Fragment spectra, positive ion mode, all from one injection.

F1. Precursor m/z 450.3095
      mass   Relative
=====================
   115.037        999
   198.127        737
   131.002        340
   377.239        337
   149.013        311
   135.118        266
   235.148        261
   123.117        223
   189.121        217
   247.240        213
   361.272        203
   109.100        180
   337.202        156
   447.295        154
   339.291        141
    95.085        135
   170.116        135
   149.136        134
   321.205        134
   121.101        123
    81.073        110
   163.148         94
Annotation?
By mass alone: 163.148 C12H19+, 135.118 C10H15+, 123.117 C9H15+, 121.101 C9H13+. No confident formula. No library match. Retention 7.2 min.

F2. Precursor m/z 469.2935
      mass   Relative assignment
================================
   155.012        999 C3H8O5P+
    98.985        286   H4O4P+
   173.021        115
   229.047         62 C6H14O7P+
   156.013         48
Which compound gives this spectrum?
A weak lead: LPG O-16:1, C22H45O8P, [M+H]+. Retention 7.4 min.

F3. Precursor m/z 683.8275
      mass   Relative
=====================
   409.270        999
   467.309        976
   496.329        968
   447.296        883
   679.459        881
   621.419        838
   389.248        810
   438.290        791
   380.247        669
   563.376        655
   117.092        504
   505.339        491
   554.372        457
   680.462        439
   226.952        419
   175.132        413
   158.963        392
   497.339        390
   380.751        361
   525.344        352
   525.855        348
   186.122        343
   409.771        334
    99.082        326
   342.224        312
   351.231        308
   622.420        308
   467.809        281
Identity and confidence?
By mass alone: 99.082 C6H11O+. No confident formula. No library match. Retention 11.8 min.

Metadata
Species: Mus musculus
Mass spectrometer: maXis
Preparation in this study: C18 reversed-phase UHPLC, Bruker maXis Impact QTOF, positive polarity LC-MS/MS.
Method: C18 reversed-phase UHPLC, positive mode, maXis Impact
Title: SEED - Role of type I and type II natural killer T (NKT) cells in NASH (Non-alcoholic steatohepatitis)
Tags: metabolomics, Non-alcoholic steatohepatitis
